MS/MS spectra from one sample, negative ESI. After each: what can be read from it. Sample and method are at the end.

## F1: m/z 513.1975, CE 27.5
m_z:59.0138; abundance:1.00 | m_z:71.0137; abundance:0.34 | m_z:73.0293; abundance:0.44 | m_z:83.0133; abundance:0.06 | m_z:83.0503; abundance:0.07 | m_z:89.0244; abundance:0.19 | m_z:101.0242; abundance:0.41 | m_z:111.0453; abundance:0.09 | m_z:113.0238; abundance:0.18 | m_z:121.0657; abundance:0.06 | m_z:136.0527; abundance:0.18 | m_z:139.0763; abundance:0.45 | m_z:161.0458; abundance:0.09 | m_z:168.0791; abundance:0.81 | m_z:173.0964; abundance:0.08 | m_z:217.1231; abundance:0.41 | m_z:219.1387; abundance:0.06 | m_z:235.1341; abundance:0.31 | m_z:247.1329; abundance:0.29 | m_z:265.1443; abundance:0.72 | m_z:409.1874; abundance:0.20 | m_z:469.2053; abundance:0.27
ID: The ion is C24H33O12-. Estimated probability 0.91.
Fragment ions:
59.0138: C2H3O2-
71.0137: C3H3O2-
73.0293: C3H5O2-
83.0133: C4H3O2-
83.0503: C5H7O-
89.0244: C3H5O3-
101.0242: C4H5O3-
111.0453: C6H7O2-
113.0238: C5H5O3-
121.0657: C8H9O-
136.0527: C8H8O2-•
139.0763: C8H11O2-
161.0458: C6H9O5-
168.0791: C9H12O3-•
217.1231: C14H17O2-
219.1387: C14H19O2-
235.1341: C14H19O3-
265.1443: C15H21O4-
409.1874: C21H29O8- (loss of C3H4O4)
Candidates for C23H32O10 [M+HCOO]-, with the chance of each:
Paucin, C=C1C(=O)OC2CC(C)C3C(OC4OC(COC(C)=O)C(O)C(O)C4O)CC(=O)C3(C)CC12 (0.20)
something else (0.80)

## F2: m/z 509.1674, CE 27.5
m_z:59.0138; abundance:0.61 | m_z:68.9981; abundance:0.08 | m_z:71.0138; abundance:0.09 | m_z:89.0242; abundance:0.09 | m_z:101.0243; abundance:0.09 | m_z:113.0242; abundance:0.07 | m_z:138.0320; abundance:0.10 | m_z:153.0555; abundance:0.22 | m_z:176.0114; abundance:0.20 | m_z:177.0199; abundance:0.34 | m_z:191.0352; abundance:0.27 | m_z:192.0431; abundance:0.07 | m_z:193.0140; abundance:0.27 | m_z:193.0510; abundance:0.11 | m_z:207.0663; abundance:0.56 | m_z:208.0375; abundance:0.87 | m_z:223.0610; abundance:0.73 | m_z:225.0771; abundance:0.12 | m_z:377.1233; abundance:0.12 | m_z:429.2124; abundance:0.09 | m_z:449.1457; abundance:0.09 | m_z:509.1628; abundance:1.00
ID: Precursor loses C2H4O2 to 449.1457. Ranked ion formulas (unconfirmed): C24H29O12- (93% of fragment height); C25H33O7S2- (100% of fragment height). Top candidate: [M-H]- of C24H30O12. Under C24H29O12-: main product ions: 449.1457 C22H25O10-, 225.0771 C11H13O5-, 223.0610 C11H11O5-, 207.0663 C11H11O4-, 193.0510 C10H9O4-, 193.0140 C9H5O5-, 191.0352 C10H7O4-, 177.0199 C9H5O4-, 153.0555 C8H9O3-, 113.0242 C5H5O3-, 101.0243 C4H5O3-, 89.0242 C3H5O3-, 71.0138 C3H3O2-, 68.9981 C3HO2-, 59.0138 C2H3O2-. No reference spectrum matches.

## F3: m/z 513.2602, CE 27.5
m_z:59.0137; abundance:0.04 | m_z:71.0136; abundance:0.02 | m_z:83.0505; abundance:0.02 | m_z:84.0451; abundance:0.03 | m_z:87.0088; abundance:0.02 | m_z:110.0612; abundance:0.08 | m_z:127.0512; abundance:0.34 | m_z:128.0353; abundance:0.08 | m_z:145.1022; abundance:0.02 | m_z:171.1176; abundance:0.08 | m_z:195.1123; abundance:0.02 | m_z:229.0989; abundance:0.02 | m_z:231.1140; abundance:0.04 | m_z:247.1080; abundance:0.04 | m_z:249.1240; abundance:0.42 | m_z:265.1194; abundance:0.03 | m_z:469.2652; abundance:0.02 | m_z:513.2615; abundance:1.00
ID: Best ion formula, uncertain: C28H37N2O7-. Estimated probability 0.73.
Fragment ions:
59.0137: C2H3O2-
71.0136: C3H3O2-
83.0505: C5H7O-
84.0451: C4H6NO-
87.0088: C3H3O3-
110.0612: C6H8NO-
127.0512: C5H7N2O2-
128.0353: C5H6NO3-
145.1022: C11H13-
171.1176: C13H15-
229.0989: C13H13N2O2-
231.1140: C13H15N2O2-
249.1240: C13H17N2O3-
265.1194: C13H17N2O4-
513.2615: precursor

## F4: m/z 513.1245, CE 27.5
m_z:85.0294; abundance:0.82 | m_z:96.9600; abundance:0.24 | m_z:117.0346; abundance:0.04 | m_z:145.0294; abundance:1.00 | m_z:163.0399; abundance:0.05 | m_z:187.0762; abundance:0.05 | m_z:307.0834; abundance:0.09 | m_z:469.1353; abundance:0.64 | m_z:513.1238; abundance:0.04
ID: Best ion formula, uncertain: C22H25O14-. Estimated probability 0.64.
Fragment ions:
85.0294: C4H5O2-
145.0294: C9H5O2-
163.0399: C9H7O3-
187.0762: C12H11O2-
307.0834: C15H15O7-
469.1353: C21H25O12- (loss of CO2)
513.1238: precursor

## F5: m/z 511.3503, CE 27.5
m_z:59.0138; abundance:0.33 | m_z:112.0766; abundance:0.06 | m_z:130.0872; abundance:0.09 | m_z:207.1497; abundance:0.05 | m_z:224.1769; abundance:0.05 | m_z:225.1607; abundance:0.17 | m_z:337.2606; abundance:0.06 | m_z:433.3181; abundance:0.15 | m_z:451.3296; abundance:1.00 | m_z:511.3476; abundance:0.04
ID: Best ion formula, uncertain: C26H47N4O6-. Estimated probability 0.85.
Fragment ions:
59.0138: C2H3O2-
112.0766: C6H10NO-
130.0872: C6H12NO2-
224.1769: C12H22N3O-
225.1607: C12H21N2O2-
433.3181: C24H41N4O3- (loss of C2H6O3)
451.3296: C24H43N4O4- (loss of C2H4O2)
511.3476: precursor

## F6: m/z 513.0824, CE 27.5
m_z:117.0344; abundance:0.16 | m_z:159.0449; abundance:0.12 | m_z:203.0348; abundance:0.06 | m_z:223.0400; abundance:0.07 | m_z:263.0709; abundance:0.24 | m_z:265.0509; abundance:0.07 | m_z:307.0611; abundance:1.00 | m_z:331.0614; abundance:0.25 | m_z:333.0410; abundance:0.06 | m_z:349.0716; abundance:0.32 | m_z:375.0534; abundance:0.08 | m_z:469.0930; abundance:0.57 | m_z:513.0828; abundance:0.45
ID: Best ion formula, uncertain: C28H17O10-. Estimated probability 0.79.
Fragment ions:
117.0344: C8H5O-
159.0449: C10H7O2-
203.0348: C11H7O4-
263.0709: C17H11O3-
265.0509: C16H9O4-
307.0611: C18H11O5-
331.0614: C20H11O5- (loss of C8H6O5)
349.0716: C20H13O6- (loss of C8H4O4)
469.0930: C27H17O8- (loss of CO2)
513.0828: precursor
Candidates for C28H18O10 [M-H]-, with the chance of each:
Ustilaginoidin A, Cc1cc(O)c2c(O)c3c(O)cc(=O)c(-c4c(=O)cc(O)c5c(O)c6c(O)cc(C)oc6cc45)c3cc2o1 (0.30)
CC(=O)c1cc2c(=O)c3cc(O)c(O)cc3oc2c(C(C)=O)c1-c1coc2ccc(C)c(C(=O)O)c2c1=O (0.04)
something else (0.66)

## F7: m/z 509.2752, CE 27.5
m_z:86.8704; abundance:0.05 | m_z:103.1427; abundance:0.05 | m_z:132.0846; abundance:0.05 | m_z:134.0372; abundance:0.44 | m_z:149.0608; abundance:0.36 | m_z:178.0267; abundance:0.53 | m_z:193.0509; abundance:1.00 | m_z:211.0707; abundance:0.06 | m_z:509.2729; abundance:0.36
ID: Best ion formula, uncertain: C27H41O9-. Estimated probability 0.73.
Fragment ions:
134.0372: C8H6O2-•
149.0608: C9H9O2-
178.0267: C9H6O4-•
193.0509: C10H9O4-
509.2729: precursor

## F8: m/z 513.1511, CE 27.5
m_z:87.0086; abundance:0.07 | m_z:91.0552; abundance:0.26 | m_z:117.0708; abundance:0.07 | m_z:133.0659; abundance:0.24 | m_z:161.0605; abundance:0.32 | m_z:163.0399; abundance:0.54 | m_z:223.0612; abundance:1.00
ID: Small ions: 117.0708 C9H9-, 91.0552 C7H7-, 87.0086 C3H3O3-. Ranked ion formulas (unconfirmed): C25H25N2O10- (88% of fragment height). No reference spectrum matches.

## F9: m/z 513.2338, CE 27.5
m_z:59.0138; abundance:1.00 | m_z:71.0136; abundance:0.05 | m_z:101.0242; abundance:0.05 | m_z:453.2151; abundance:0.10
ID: Best ion formula, uncertain: C25H37O11-. Estimated probability 0.68.
Fragment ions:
59.0138: C2H3O2-
71.0136: C3H3O2-
101.0242: C4H5O3-
453.2151: C23H33O9- (loss of C2H4O2)

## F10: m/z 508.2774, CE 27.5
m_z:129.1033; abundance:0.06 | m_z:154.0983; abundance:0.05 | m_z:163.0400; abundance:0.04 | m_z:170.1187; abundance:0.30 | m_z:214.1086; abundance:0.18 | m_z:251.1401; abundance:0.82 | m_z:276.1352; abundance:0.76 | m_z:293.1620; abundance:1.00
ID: Small ions: 170.1187 C9H16NO2-, 129.1033 C6H13N2O-. Ranked ion formulas (unconfirmed): C24H38N5O7- (88% of fragment height). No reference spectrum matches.

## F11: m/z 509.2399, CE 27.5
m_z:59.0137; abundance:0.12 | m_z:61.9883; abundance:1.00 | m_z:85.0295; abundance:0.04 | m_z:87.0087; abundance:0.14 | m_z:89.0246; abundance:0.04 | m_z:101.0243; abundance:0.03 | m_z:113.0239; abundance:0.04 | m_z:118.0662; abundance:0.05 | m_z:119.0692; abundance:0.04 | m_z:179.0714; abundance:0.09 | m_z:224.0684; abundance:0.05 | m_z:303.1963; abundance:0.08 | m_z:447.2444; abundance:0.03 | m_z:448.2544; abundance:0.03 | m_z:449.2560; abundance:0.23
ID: Small ions: 87.0087 C3H3O3-, 59.0137 C2H3O2-. No confident formula. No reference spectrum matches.

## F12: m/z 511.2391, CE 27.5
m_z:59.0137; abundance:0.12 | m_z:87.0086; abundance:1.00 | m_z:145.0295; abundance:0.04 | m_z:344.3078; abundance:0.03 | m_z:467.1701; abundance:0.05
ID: Best ion formula, uncertain: C22H39O13-. Estimated probability 0.52.
Fragment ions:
59.0137: C2H3O2-
87.0086: C3H3O3-
145.0295: C9H5O2-

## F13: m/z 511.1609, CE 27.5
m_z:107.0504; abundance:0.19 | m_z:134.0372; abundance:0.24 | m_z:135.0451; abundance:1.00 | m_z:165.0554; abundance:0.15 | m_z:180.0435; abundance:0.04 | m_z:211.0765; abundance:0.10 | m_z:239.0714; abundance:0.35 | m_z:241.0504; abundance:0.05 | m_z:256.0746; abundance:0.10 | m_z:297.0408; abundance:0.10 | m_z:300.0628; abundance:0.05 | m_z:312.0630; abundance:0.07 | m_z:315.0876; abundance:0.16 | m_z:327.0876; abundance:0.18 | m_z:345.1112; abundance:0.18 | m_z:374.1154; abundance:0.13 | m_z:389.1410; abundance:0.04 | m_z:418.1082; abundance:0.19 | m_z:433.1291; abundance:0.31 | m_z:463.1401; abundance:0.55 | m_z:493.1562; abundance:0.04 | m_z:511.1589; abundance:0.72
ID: Best ion formula, uncertain: C27H27O10-. Estimated probability 0.79.
Fragment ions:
107.0504: C7H7O-
134.0372: C8H6O2-•
135.0451: C8H7O2-
165.0554: C9H9O3-
211.0765: C14H11O2-
239.0714: C15H11O3-
241.0504: C14H9O4-
256.0746: C15H12O4-•
297.0408: C16H9O6-
315.0876: C17H15O6- (loss of C10H12O4)
327.0876: C18H15O6- (loss of C9H12O4)
374.1154: C23H18O5-•
389.1410: C24H21O5- (loss of C3H6O5)
433.1291: C25H21O7- (loss of C2H6O3)
463.1401: C26H23O8- (loss of CH4O2)
511.1589: precursor

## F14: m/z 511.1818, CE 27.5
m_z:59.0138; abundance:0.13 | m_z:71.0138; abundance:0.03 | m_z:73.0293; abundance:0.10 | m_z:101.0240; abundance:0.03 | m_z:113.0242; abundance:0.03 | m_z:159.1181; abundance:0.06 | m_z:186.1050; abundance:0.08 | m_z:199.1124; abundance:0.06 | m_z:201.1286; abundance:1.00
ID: Best ion formula, uncertain: C24H31O12-. Estimated probability 0.88.
Fragment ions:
59.0138: C2H3O2-
73.0293: C3H5O2-
159.1181: C12H15-
199.1124: C14H15O-
201.1286: C14H17O-

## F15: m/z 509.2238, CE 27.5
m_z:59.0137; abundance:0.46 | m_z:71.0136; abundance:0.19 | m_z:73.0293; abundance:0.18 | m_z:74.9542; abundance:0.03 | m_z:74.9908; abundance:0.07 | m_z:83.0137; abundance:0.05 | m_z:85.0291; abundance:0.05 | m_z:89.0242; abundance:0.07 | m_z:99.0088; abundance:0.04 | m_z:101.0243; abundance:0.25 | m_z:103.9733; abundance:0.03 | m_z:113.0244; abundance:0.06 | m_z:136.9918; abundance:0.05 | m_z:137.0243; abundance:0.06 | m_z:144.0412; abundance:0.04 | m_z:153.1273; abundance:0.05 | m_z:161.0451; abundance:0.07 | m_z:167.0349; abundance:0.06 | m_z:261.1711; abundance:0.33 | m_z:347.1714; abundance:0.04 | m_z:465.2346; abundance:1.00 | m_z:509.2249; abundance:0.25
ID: C22H37O13-; most likely C22H38O13 as [M-H]-. No structure assigned. Estimated probability 0.83.
Fragment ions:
59.0137: C2H3O2-
71.0136: C3H3O2-
73.0293: C3H5O2-
83.0137: C4H3O2-
85.0291: C4H5O2-
89.0242: C3H5O3-
99.0088: C4H3O3-
101.0243: C4H5O3-
113.0244: C5H5O3-
137.0243: C7H5O3-
161.0451: C6H9O5-
167.0349: C8H7O4-
261.1711: C13H25O5-
347.1714: C16H27O8- (loss of C6H10O5)
465.2346: C21H37O11- (loss of CO2)
509.2249: precursor

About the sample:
Source given for the study: Selaginella moellendorffii
Mass spectrometer: Q Exactive
Study: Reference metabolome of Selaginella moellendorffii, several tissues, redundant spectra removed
